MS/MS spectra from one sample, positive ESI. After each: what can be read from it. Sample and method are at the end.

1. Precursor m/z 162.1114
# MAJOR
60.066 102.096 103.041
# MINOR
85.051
Composition C7H16NO3+; not identified further. A better scan would help confirm this. Some main peaks are unassigned, so the spectrum may be mixed. Observed at 123 s.

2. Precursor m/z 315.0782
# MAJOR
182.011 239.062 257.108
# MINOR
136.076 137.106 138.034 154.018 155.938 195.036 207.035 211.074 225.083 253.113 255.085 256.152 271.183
Ion formula probably C10H16N2NaO8+. A better scan would help confirm this. Some main peaks are unassigned, so the spectrum may be mixed. Observed at 124 s.

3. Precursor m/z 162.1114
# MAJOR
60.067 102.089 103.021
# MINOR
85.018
Ion formula probably C7H16NO3+. A better scan would help confirm this. Some main peaks are unassigned, so the spectrum may be mixed. Observed at 124 s.

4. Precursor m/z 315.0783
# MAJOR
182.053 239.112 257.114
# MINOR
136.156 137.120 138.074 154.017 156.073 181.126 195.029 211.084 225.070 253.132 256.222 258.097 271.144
Composition C10H16N2NaO8+; not identified further. A better scan would help confirm this. Some main peaks are unassigned, so the spectrum may be mixed. Observed at 125 s.

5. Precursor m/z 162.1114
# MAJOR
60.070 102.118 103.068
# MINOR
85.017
Ion formula probably C7H16NO3+. A better scan would help confirm this. Some main peaks are unassigned, so the spectrum may be mixed. Observed at 125 s.

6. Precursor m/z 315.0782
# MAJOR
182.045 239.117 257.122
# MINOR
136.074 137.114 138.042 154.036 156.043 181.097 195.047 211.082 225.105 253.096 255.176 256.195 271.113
Ion formula probably C10H16N2NaO8+. A better scan would help confirm this. Some main peaks are unassigned, so the spectrum may be mixed. Observed at 126 s.

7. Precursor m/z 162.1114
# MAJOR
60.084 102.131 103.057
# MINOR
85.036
Ion formula probably C7H16NO3+. A better scan would help confirm this. Some main peaks are unassigned, so the spectrum may be mixed. Observed at 126 s.

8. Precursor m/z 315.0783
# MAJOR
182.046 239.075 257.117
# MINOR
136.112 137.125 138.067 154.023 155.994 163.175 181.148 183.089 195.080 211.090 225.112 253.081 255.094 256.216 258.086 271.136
Ion formula probably C10H16N2NaO8+. A better scan would help confirm this. Some main peaks are unassigned, so the spectrum may be mixed. Observed at 126 s.

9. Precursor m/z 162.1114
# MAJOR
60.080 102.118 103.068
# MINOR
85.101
Ion formula probably C7H16NO3+. A better scan would help confirm this. Some main peaks are unassigned, so the spectrum may be mixed. Observed at 127 s.

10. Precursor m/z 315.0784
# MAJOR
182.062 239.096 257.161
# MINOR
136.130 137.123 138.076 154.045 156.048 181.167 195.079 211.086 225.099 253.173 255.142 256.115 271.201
Ion formula probably C10H16N2NaO8+. A better scan would help confirm this. Some main peaks are unassigned, so the spectrum may be mixed. Observed at 127 s.

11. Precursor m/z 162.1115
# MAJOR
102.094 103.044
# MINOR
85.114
Ion formula probably C7H16NO3+. Some main peaks are unassigned, so the spectrum may be mixed. Observed at 127 s.

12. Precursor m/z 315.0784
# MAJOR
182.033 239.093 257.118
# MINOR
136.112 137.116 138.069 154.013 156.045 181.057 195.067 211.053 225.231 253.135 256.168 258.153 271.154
Ion formula probably C10H16N2NaO8+. A better scan would help confirm this. Some main peaks are unassigned, so the spectrum may be mixed. Observed at 128 s.

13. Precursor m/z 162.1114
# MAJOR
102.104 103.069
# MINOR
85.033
Ion formula probably C7H16NO3+. A better scan would help confirm this. Some main peaks are unassigned, so the spectrum may be mixed. Observed at 128 s.

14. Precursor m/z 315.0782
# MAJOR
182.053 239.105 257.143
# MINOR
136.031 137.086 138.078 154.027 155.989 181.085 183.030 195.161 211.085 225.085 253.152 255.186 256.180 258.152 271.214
Ion formula probably C10H16N2NaO8+. A better scan would help confirm this. Some main peaks are unassigned, so the spectrum may be mixed. Observed at 129 s.

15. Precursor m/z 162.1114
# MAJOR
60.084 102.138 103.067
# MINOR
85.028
Ion formula probably C7H16NO3+. A better scan would help confirm this. Some main peaks are unassigned, so the spectrum may be mixed. Observed at 129 s.

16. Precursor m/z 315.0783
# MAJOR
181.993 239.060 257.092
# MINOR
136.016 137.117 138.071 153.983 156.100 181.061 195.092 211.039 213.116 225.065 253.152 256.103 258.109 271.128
Ion formula probably C10H16N2NaO8+. A better scan would help confirm this. Some main peaks are unassigned, so the spectrum may be mixed. Observed at 130 s.

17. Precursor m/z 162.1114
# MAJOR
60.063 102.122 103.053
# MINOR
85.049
Ion formula probably C7H16NO3+. A better scan would help confirm this. Some main peaks are unassigned, so the spectrum may be mixed. Observed at 130 s.

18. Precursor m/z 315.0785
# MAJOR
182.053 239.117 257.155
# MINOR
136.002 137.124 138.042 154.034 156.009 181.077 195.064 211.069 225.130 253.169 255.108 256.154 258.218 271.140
Ion formula probably C10H16N2NaO8+. A better scan would help confirm this. Some main peaks are unassigned, so the spectrum may be mixed. Observed at 131 s.

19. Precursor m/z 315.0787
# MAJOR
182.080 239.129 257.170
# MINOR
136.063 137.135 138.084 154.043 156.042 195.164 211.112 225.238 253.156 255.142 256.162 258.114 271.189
Ion formula probably C10H16N2NaO8+. A better scan would help confirm this. Some main peaks are unassigned, so the spectrum may be mixed. Observed at 131 s.

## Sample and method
Source: Homo sapiens
Acquired on: LTQ Orbitrap Velos (Thermo Scientific)
Preparation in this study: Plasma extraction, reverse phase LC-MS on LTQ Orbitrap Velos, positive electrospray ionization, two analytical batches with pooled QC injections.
Material: maternal plasma
Project: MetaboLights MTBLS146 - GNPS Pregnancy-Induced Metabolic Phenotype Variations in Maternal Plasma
